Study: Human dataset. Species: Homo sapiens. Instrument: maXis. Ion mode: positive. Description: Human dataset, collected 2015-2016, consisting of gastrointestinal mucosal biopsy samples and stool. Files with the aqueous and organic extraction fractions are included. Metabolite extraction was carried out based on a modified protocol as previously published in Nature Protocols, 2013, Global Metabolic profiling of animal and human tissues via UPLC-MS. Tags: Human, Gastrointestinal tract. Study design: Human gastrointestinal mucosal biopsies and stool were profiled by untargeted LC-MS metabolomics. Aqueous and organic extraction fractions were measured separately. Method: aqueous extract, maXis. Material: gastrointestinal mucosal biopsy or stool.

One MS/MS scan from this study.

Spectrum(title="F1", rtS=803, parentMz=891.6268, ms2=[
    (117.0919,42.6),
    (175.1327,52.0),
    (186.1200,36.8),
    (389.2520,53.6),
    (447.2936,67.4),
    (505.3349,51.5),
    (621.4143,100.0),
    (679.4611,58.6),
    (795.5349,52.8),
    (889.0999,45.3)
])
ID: Best ion formula, uncertain: C50H93KO8P+. Another ion of the same compound would help confirm this.
